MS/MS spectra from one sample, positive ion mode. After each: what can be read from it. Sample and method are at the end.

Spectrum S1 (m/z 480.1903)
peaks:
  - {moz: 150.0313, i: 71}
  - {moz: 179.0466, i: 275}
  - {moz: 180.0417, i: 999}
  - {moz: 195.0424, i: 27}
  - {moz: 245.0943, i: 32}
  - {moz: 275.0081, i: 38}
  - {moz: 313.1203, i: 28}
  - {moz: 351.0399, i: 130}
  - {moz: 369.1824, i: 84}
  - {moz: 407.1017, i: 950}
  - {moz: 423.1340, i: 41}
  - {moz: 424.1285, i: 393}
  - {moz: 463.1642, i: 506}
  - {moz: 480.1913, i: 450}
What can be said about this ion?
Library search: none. Formula: undetermined. Losses from the precursor: NH3 to 463.1642, C4H8 to 424.1285. RT 251 s.

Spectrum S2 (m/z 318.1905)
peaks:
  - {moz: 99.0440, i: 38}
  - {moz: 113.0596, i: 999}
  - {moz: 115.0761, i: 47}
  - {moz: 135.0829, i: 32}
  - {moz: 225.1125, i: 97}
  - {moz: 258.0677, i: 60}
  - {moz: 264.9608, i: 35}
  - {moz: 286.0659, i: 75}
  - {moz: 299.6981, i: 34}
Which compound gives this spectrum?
Best ion formula, uncertain: C15H28NO6+. Estimated probability 0.83. RT 220 s.
Fragment ions: 225.1125: C12H17O4+ loss of C3H11NO2 | 115.0761: C6H11O2+ | 113.0596: C6H9O2+

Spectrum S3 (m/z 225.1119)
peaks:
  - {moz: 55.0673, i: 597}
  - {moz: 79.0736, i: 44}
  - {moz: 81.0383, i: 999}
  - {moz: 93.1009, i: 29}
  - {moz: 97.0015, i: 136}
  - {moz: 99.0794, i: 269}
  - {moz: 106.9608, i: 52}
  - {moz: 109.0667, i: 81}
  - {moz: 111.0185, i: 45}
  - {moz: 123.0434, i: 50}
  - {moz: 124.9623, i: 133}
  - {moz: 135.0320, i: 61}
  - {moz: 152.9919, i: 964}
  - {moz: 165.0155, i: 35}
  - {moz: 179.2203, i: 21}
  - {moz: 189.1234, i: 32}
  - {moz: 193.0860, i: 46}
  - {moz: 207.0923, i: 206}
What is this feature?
Best ion formula, uncertain: C12H17O4+. A better scan would help confirm this. Some main peaks are unassigned, so the spectrum may be mixed. RT 218 s.

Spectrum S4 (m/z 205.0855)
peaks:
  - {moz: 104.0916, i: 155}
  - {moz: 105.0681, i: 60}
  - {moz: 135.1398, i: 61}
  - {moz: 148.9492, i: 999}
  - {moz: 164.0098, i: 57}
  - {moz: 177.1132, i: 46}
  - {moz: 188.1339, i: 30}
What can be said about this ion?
Best ion formula, uncertain: C12H13O3+. A better scan would help confirm this. Some main peaks are unassigned, so the spectrum may be mixed. RT 376 s.

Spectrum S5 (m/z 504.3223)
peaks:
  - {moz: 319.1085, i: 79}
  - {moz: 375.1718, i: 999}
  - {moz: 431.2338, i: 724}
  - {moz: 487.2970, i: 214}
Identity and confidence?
Best ion formula, uncertain: C29H47NO4P+. Estimated probability 0.59. RT 317 s.
Candidates for C29H43O4P [M+NH4]+, with the chance of each: CC(C)(C)c1cc2c(c(C(C)(C)C)c1)OP(=O)(O)Oc1c(cc(C(C)(C)C)cc1C(C)(C)C)C2, p=47% | something else, p=53%
Fragment ions: 487.2970: C29H44O4P+ loss of NH3 | 431.2338: C25H36O4P+ loss of C4H11N | 375.1718: C21H28O4P+ loss of C8H19N | 319.1085: C17H20O4P+ loss of C12H27N

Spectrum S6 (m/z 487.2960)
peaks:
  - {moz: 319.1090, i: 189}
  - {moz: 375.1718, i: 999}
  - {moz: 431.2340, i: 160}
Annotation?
Tentatively CC(C)(C)c1cc2c(c(C(C)(C)C)c1)OP(=O)(O)Oc1c(cc(C(C)(C)C)cc1C(C)(C)C)C2 (C29H43O4P, [M+H]+). Class: Organic phosphoric acids and derivatives. Estimated probability 0.54. RT 358 s.
Candidates for C29H43O4P [M+H]+, with the chance of each: CC(C)(C)c1cc2c(c(C(C)(C)C)c1)OP(=O)(O)Oc1c(cc(C(C)(C)C)cc1C(C)(C)C)C2, p=54% | CC(C)(C)c1ccc2c(C(C)(C)C)c1Cc1c(C(C)(C)C)ccc(c1C(C)(C)C)OP(=O)(O)O2, p=4% | COP1(=O)Oc2c(cc(C(C)(C)C)cc2C(C)(C)C)-c2cc(C(C)(C)C)cc(C(C)(C)C)c2O1, p=4% | CC(C)(C)c1cc2c(c(C(C)(C)C)c1)Cc1c(cc(C(C)(C)C)cc1C(C)(C)C)OP(=O)(O)O2, p=4% | something else, p=34%
Fragment ions: 431.2340: C25H36O4P+ loss of C4H8 | 375.1718: C21H28O4P+ loss of C8H16 | 319.1090: C17H20O4P+ loss of C12H24

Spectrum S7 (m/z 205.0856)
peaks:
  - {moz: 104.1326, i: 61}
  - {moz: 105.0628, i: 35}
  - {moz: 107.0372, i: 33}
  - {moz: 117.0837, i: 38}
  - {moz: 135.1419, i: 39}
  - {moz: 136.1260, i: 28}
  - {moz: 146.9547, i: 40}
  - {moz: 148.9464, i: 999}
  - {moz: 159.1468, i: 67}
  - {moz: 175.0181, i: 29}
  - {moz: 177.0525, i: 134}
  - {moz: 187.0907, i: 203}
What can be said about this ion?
Best ion formula, uncertain: C12H13O3+. A better scan would help confirm this. Some main peaks are unassigned, so the spectrum may be mixed. RT 323 s.

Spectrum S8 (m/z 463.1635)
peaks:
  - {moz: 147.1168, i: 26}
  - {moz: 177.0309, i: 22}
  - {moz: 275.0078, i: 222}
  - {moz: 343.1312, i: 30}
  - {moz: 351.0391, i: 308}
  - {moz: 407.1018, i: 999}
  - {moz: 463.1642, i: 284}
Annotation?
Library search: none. Formula candidates: C20H33O8P2+ (100% of fragment height); C25H29NaO5P+ (100% of fragment height). Losses from the precursor: C4H8 to 407.1018. RT 241 s.

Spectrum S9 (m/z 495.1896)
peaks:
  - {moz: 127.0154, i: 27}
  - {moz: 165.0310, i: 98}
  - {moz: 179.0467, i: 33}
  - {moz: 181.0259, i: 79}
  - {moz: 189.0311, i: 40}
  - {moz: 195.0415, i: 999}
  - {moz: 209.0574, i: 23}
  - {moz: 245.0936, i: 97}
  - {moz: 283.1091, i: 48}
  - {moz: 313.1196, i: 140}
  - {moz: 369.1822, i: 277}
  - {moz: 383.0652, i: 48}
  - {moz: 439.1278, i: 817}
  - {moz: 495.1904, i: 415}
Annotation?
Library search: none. Formula candidates: C21H37O9P2+ (100% of fragment height). The first would be C21H36O9P2 as [M+H]+. Under C21H37O9P2+: assigned ions: 439.1278 C17H29O9P2+, 383.0652 C13H21O9P2+, 369.1822 C19H30O5P+, 313.1196 C15H22O5P+, 283.1091 C14H20O4P+, 245.0936 C11H18O4P+, 195.0415 C6H12O5P+, 189.0311 C7H10O4P+, 181.0259 C5H10O5P+, 165.0310 C5H10O4P+. Losses from the precursor: C4H8 to 439.1278. RT 304 s.

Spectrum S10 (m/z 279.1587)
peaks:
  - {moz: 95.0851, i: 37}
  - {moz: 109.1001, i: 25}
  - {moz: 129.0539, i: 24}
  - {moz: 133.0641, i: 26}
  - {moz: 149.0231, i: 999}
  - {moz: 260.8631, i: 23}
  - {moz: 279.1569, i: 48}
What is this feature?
[M+H]+ of C16H22O4; a weak lead is Dibutyl phthalate, CCCCOC(=O)c1ccccc1C(=O)OCCCC or something close to it. Class: Benzene and substituted derivatives. Estimated probability 0.51. RT 239 s.
Candidates for C16H22O4 [M+H]+, with the chance of each: Dibutyl phthalate, CCCCOC(=O)c1ccccc1C(=O)OCCCC, p=51% | Diisobutyl phthalate, CC(C)COC(=O)c1ccccc1C(=O)OCC(C)C, p=7% | MEHP, CCCCC(CC)COC(=O)c1ccccc1C(=O)O, p=5% | something else, p=37%
Fragment ions: 279.1569: C16H23O4+ precursor | 149.0231: C8H5O3+ loss of C8H18O

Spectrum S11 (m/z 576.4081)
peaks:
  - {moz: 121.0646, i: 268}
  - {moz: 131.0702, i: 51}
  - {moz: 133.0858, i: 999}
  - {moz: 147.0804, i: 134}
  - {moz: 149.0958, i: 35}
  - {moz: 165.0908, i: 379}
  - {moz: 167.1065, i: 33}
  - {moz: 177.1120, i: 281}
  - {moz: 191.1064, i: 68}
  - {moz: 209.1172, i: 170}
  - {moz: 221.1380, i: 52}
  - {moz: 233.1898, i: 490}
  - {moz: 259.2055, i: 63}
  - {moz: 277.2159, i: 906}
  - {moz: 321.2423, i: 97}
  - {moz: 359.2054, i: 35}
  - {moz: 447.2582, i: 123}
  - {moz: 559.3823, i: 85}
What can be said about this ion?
Tentatively Anapoe-X-114, CC(C)(C)CC(C)(C)c1ccc(OCCOCCOCCOCCOCCOCCOCCOCCO)cc1 (C30H54O9, [M+NH4]+). Class: Benzene and substituted derivatives. Estimated probability 0.61. RT 353 s.
Candidates for C30H54O9 [M+NH4]+, with the chance of each: Anapoe-X-114, CC(C)(C)CC(C)(C)c1ccc(OCCOCCOCCOCCOCCOCCOCCOCCO)cc1, p=61% | something else, p=39%
Fragment ions: 559.3823: C30H55O9+ loss of NH3 | 447.2582: C22H39O9+ loss of C8H19N | 277.2159: C18H29O2+ | 259.2055: C18H27O+ | 233.1898: C16H25O+ | 221.1380: C10H21O5+ | 209.1172: C12H17O3+ | 191.1064: C12H15O2+ | 177.1120: C8H17O4+ | 165.0908: C10H13O2+ | 147.0804: C10H11O+ | 133.0858: C6H13O3+ | 131.0702: C6H11O3+ | 121.0646: C8H9O+

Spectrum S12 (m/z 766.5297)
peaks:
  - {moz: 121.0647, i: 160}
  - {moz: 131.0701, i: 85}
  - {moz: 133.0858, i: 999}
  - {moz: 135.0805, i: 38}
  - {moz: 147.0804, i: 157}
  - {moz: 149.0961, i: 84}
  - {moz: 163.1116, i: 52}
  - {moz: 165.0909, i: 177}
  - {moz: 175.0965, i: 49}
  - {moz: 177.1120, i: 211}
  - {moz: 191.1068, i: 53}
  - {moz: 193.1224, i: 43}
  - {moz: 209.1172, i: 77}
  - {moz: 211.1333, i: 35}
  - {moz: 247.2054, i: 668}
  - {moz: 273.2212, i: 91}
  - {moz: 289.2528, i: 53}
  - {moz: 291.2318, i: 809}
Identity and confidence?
[M+NH4]+ of C39H72O13; a weak lead is CCCCCCCCCc1ccc(OCCOCCOCCOCCOCCOCCOCCOCCOCCOCCOCCOCCO)cc1 or something close to it. Estimated probability 0.53. RT 374 s.
Candidates for C39H72O13 [M+NH4]+, with the chance of each: CCCCCCCCCc1ccc(OCCOCCOCCOCCOCCOCCOCCOCCOCCOCCOCCOCCO)cc1, p=36% | CCC(C)CCC(CC)c1ccc(OCCOCCOCCOCCOCCOCCOCCOCCOCCOCCOCCOCCO)cc1, p=4% | CCCCCCC(C)(C)c1ccc(OCCOCCOCCOCCOCCOCCOCCOCCOCCOCCOCCOCCO)cc1, p=3% | something else, p=57%
Fragment ions: 291.2318: C19H31O2+ | 289.2528: C20H33O+ | 273.2212: C19H29O+ | 247.2054: C17H27O+ | 209.1172: C12H17O3+ | 193.1224: C12H17O2+ | 191.1068: C12H15O2+ | 177.1120: C8H17O4+ | 175.0965: C8H15O4+ | 165.0909: C10H13O2+ | 163.1116: C11H15O+ | 149.0961: C10H13O+ | 147.0804: C10H11O+ | 133.0858: C6H13O3+ | 131.0701: C6H11O3+ | 121.0647: C8H9O+

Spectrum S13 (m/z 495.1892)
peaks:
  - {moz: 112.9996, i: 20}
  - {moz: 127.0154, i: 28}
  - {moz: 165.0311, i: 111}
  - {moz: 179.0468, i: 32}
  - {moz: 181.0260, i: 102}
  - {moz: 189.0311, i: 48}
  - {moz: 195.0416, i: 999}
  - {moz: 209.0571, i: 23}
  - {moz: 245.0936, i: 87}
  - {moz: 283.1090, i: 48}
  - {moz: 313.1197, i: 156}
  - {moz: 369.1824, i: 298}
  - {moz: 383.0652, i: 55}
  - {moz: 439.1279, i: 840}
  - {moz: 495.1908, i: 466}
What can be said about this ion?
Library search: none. Formula candidates: C21H37O9P2+ (100% of fragment height). The first would be C21H36O9P2 as [M+H]+. Under C21H37O9P2+: main product ions: 439.1279 C17H29O9P2+, 383.0652 C13H21O9P2+, 369.1824 C19H30O5P+, 313.1197 C15H22O5P+, 283.1090 C14H20O4P+, 245.0936 C11H18O4P+, 195.0416 C6H12O5P+, 189.0311 C7H10O4P+, 181.0260 C5H10O5P+, 165.0311 C5H10O4P+. Losses from the precursor: C4H8 to 439.1279. RT 276 s.

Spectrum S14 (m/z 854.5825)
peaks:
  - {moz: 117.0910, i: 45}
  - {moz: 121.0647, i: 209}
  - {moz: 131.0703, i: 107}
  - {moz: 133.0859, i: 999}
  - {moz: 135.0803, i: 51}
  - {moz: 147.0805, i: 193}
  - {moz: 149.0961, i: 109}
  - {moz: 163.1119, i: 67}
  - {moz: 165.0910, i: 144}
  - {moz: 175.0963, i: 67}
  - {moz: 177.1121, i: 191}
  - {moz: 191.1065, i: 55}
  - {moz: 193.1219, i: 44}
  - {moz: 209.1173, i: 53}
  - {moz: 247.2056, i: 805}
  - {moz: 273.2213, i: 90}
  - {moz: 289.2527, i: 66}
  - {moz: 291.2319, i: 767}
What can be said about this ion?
[M+NH4]+ of C43H80O15; a weak lead is CCCCCCCCCc1ccc(OCCOCCOCCOCCOCCOCCOCCOCCOCCOCCOCCOCCOCCOCCO)cc1 or something close to it. Estimated probability 0.52. RT 369 s.
Candidates for C43H80O15 [M+NH4]+, with the chance of each: CCCCCCCCCc1ccc(OCCOCCOCCOCCOCCOCCOCCOCCOCCOCCOCCOCCOCCOCCO)cc1, p=23% | CCC(C)CCC(CC)c1ccc(OCCOCCOCCOCCOCCOCCOCCOCCOCCOCCOCCOCCOCCOCCO)cc1, p=4% | CCCCCCC(C)(C)c1ccc(OCCOCCOCCOCCOCCOCCOCCOCCOCCOCCOCCOCCOCCOCCO)cc1, p=3% | something else, p=70%
Fragment ions: 291.2319: C19H31O2+ | 289.2527: C20H33O+ | 273.2213: C19H29O+ | 247.2056: C17H27O+ | 209.1173: C12H17O3+ | 193.1219: C12H17O2+ | 191.1065: C12H15O2+ | 177.1121: C8H17O4+ | 175.0963: C8H15O4+ | 165.0910: C10H13O2+ | 163.1119: C11H15O+ | 149.0961: C10H13O+ | 147.0805: C10H11O+ | 135.0803: C9H11O+ | 133.0859: C6H13O3+ | 131.0703: C6H11O3+ | 121.0647: C8H9O+ | 117.0910: C6H13O2+

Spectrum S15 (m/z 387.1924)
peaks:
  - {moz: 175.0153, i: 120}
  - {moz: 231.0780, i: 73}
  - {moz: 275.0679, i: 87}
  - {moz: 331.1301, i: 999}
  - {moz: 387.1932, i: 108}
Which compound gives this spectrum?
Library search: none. Formula candidates: C19H32O6P+ (100% of fragment height); C24H28NaO3+ (100% of fragment height). The first would be C19H31O6P as [M+H]+. Under C19H32O6P+: fragment formulas: 331.1301 C15H24O6P+, 275.0679 C11H16O6P+, 231.0780 C10H16O4P+, 175.0153 C6H8O4P+. Losses from the precursor: C4H8 to 331.1301. RT 279 s.

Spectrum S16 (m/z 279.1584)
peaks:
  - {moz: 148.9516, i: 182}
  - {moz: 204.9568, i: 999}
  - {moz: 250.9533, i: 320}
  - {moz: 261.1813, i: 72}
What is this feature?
Best ion formula, uncertain: C16H23O4+. Some main peaks are unassigned, so the spectrum may be mixed. RT 283 s.

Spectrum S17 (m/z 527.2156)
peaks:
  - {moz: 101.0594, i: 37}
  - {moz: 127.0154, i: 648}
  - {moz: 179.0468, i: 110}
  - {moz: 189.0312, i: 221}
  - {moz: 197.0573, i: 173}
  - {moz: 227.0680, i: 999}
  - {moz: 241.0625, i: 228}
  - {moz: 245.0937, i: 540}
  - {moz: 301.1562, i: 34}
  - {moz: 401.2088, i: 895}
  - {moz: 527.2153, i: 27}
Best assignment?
Likely formula C22H40O10P2 ([M+H]+, ion C22H41O10P2+). Estimated probability 0.81. RT 288 s.
Candidates for C22H40O10P2 [M+H]+, with the chance of each: COP(=O)(OC)OCC(CO)(CO)COP(=O)(OC)Oc1ccc(C(C)(C)C)cc1C(C)(C)C (in silico), p=14% | something else, p=86%
Fragment ions: 527.2153: C22H41O10P2+ precursor | 401.2088: C20H34O6P+ loss of C2H7O4P | 245.0937: C11H18O4P+ | 241.0625: C11H14O4P+ | 227.0680: C7H16O6P+ | 197.0573: C6H14O5P+ | 189.0312: C7H10O4P+ | 179.0468: C6H12O4P+ | 127.0154: C2H8O4P+

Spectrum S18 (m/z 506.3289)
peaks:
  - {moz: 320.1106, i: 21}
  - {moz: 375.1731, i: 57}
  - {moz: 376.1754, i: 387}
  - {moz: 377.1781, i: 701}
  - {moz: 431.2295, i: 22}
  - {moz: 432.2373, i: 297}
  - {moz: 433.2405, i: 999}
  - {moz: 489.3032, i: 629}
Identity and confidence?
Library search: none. Formula candidates: C29H48NO4S+ (45% of fragment height); C23H49NNaO9+ (45% of fragment height). Under C29H48NO4S+: fragment formulas: 489.3032 C29H45O4S+, 433.2405 C25H37O4S+, 377.1781 C21H29O4S+. Losses from the precursor: NH3 to 489.3032. RT 344 s.

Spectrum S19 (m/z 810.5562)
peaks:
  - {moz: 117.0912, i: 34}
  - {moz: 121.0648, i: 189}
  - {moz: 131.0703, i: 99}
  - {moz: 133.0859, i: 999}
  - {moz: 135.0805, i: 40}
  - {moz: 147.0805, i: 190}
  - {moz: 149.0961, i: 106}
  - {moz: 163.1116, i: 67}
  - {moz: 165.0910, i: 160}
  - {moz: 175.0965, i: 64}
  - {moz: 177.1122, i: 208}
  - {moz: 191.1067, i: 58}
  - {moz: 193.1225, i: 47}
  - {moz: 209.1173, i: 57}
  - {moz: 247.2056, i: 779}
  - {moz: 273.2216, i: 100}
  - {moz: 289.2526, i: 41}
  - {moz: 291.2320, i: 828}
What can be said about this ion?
[M+NH4]+ of C41H76O14; a weak lead is CCCCCCCCCc1ccc(OCCOCCOCCOCCOCCOCCOCCOCCOCCOCCOCCOCCOCCO)cc1 or something close to it. Class: Phenol ethers. Estimated probability 0.53. RT 372 s.
Candidates for C41H76O14 [M+NH4]+, with the chance of each: CCCCCCCCCc1ccc(OCCOCCOCCOCCOCCOCCOCCOCCOCCOCCOCCOCCOCCO)cc1, p=38% | CCC(C)CCC(CC)c1ccc(OCCOCCOCCOCCOCCOCCOCCOCCOCCOCCOCCOCCOCCO)cc1, p=6% | CCCCCCC(C)(C)c1ccc(OCCOCCOCCOCCOCCOCCOCCOCCOCCOCCOCCOCCOCCO)cc1, p=5% | CCCCCC(C)(CC)c1ccc(OCCOCCOCCOCCOCCOCCOCCOCCOCCOCCOCCOCCOCCO)cc1, p=4% | something else, p=47%
Fragment ions: 291.2320: C19H31O2+ | 289.2526: C20H33O+ | 273.2216: C19H29O+ | 247.2056: C17H27O+ | 209.1173: C12H17O3+ | 193.1225: C12H17O2+ | 191.1067: C12H15O2+ | 177.1122: C8H17O4+ | 175.0965: C8H15O4+ | 165.0910: C10H13O2+ | 163.1116: C11H15O+ | 149.0961: C10H13O+ | 147.0805: C10H11O+ | 135.0805: C9H11O+ | 133.0859: C6H13O3+ | 131.0703: C6H11O3+ | 121.0648: C8H9O+

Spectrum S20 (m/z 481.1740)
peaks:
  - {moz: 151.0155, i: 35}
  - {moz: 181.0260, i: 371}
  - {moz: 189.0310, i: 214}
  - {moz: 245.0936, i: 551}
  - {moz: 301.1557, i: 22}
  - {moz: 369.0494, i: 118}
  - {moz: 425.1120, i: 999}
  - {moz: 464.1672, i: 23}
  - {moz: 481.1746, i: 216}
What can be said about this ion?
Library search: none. Formula candidates: C20H35O9P2+ (96% of fragment height); C25H31NaO6P+ (96% of fragment height). Losses from the precursor: C4H8 to 425.1120. RT 315 s.

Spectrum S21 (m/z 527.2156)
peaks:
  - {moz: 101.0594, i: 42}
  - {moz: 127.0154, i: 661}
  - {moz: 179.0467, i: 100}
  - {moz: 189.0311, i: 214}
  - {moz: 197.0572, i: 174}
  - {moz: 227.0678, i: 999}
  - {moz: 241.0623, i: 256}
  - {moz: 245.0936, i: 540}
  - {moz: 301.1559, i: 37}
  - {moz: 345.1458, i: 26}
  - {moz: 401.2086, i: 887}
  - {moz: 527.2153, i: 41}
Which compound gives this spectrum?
Likely formula C22H40O10P2 ([M+H]+, ion C22H41O10P2+). Estimated probability 0.81. RT 265 s.
Candidates for C22H40O10P2 [M+H]+, with the chance of each: COP(=O)(OC)OCC(CO)(CO)COP(=O)(OC)Oc1ccc(C(C)(C)C)cc1C(C)(C)C (in silico), p=14% | something else, p=86%
Fragment ions: 527.2153: C22H41O10P2+ precursor | 401.2086: C20H34O6P+ loss of C2H7O4P | 245.0936: C11H18O4P+ | 241.0623: C11H14O4P+ | 227.0678: C7H16O6P+ | 197.0572: C6H14O5P+ | 189.0311: C7H10O4P+ | 179.0467: C6H12O4P+ | 127.0154: C2H8O4P+ | 101.0594: C5H9O2+

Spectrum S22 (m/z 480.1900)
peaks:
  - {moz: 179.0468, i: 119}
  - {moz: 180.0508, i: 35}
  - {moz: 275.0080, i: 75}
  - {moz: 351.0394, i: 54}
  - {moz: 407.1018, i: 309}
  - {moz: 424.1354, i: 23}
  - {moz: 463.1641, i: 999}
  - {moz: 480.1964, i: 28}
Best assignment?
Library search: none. Formula: undetermined. Losses from the precursor: NH3 to 463.1641. RT 272 s.

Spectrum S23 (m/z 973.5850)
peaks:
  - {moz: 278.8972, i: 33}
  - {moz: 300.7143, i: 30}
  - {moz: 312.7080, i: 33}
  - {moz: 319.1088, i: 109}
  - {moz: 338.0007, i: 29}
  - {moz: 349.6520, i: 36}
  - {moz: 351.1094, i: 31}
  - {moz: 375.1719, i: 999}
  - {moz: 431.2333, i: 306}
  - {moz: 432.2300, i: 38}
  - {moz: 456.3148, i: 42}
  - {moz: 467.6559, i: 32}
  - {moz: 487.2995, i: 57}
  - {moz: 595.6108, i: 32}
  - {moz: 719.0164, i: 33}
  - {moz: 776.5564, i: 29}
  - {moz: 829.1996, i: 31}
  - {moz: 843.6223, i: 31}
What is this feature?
Best ion formula, uncertain: C58H87O8P2+. Estimated probability 0.83. RT 359 s.
Candidates for C29H43O4P [2M+H]+, with the chance of each: CC(C)(C)c1cc2c(c(C(C)(C)C)c1)OP(=O)(O)Oc1c(cc(C(C)(C)C)cc1C(C)(C)C)C2, p=30% | something else, p=70%
Fragment ions: 487.2995: C36H39O+ | 431.2333: C25H36O4P+ | 375.1719: C21H28O4P+ | 319.1088: C17H20O4P+

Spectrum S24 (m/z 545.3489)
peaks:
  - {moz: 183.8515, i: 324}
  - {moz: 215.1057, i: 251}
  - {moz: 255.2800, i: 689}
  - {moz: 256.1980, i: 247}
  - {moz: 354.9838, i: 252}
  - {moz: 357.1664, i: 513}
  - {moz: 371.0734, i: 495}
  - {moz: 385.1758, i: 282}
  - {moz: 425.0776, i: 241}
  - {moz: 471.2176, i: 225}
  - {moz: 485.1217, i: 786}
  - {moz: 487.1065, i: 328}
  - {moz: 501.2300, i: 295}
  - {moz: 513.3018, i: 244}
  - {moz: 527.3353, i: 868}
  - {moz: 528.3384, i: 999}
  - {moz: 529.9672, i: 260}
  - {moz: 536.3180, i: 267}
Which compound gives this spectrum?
Best ion formula, uncertain: C31H50N2O4P+. Another ion of the same compound would help confirm this. Some main peaks are unassigned, so the spectrum may be mixed. RT 378 s.

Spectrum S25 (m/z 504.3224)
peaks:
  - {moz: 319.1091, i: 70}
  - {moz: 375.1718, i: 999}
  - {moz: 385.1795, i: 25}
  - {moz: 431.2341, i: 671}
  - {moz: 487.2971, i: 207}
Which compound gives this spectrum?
Best ion formula, uncertain: C29H47NO4P+. Estimated probability 0.59. RT 379 s.
Candidates for C29H43O4P [M+NH4]+, with the chance of each: CC(C)(C)c1cc2c(c(C(C)(C)C)c1)OP(=O)(O)Oc1c(cc(C(C)(C)C)cc1C(C)(C)C)C2, p=47% | something else, p=53%
Fragment ions: 487.2971: C29H44O4P+ loss of NH3 | 431.2341: C25H36O4P+ loss of C4H11N | 375.1718: C21H28O4P+ loss of C8H19N | 319.1091: C17H20O4P+ loss of C12H27N

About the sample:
Source: Homo sapiens
MS platform: LTQ Velos ETD
Run details: method: lipidomics LC-MS/MS positive mode; material: cerebrospinal fluid; clinical group: undiagnosed disease patient or family member
Title: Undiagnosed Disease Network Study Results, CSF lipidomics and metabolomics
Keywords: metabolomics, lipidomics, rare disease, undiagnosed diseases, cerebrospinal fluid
